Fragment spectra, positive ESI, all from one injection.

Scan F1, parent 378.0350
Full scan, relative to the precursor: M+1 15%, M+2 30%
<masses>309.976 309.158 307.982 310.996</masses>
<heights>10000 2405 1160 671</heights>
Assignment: Reads as inorganic or metal-containing ion. This scan alone may not settle the call. Eluted at 42.8 min. Collision energy 35.

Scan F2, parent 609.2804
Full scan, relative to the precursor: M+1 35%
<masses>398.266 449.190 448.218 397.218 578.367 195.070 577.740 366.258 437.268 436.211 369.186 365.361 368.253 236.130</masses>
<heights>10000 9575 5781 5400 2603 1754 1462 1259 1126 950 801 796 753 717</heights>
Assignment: Best ion formula, uncertain: C33H41N2O9+. Eluted at 42.8 min. Collision energy 35.

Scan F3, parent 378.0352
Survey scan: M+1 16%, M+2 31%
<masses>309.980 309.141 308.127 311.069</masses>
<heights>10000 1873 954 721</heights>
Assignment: Reads as inorganic or metal-containing ion. This scan alone may not settle the call. Eluted at 42.8 min. Collision energy 35.

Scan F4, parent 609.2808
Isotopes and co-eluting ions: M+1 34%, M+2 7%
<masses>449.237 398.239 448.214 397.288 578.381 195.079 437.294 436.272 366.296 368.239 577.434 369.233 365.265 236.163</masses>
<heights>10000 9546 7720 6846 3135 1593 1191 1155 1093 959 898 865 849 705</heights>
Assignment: Tentatively Reserpine, COC(=O)C1C2CC3c4[nH]c5cc(OC)ccc5c4CCN3CC2CC(OC(=O)c2cc(OC)c(OC)c(OC)c2)C1OC (C33H40N2O9, [M+H]+). This scan alone may not settle the call. Eluted at 42.8 min. Collision energy 35.
Ranked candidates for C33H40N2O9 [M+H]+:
  Reserpine, COC(=O)C1C2CC3c4[nH]c5cc(OC)ccc5c4CCN3CC2CC(OC(=O)c2cc(OC)c(OC)c(OC)c2)C1OC 52%
  Methoserpidine, COC(=O)C1C2CC3c4[nH]c5ccc(OC)cc5c4CCN3CC2CC(OC(=O)c2cc(OC)c(OC)c(OC)c2)C1OC 20%
  other 28%

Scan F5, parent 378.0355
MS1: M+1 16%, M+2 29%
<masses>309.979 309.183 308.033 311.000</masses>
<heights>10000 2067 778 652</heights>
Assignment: Reads as inorganic or metal-containing ion. This scan alone may not settle the call. Eluted at 42.8 min. Collision energy 35.

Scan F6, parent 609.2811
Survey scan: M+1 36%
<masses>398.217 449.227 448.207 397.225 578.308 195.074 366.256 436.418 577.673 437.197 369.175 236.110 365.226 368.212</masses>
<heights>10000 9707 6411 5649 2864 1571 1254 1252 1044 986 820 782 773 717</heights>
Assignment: Tentatively Reserpine, COC(=O)C1C2CC3c4[nH]c5cc(OC)ccc5c4CCN3CC2CC(OC(=O)c2cc(OC)c(OC)c(OC)c2)C1OC (C33H40N2O9, [M+H]+). This scan alone may not settle the call. Eluted at 42.9 min. Collision energy 35.
Ranked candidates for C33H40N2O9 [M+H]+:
  Reserpine, COC(=O)C1C2CC3c4[nH]c5cc(OC)ccc5c4CCN3CC2CC(OC(=O)c2cc(OC)c(OC)c(OC)c2)C1OC 52%
  Methoserpidine, COC(=O)C1C2CC3c4[nH]c5ccc(OC)cc5c4CCN3CC2CC(OC(=O)c2cc(OC)c(OC)c(OC)c2)C1OC 20%
  other 28%

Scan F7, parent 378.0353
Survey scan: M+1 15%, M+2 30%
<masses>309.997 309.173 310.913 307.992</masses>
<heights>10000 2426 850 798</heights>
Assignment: Reads as inorganic or metal-containing ion. This scan alone may not settle the call. Eluted at 42.9 min. Collision energy 35.

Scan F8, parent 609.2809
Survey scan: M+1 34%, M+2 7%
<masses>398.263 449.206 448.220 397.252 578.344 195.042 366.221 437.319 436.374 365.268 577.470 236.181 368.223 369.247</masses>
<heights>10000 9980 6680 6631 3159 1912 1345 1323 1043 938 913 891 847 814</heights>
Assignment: Best ion formula, uncertain: C33H41N2O9+. This scan alone may not settle the call. Eluted at 42.9 min. Collision energy 35.

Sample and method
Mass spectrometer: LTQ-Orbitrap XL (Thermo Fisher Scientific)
Sample metadata: blank or medium control
Title: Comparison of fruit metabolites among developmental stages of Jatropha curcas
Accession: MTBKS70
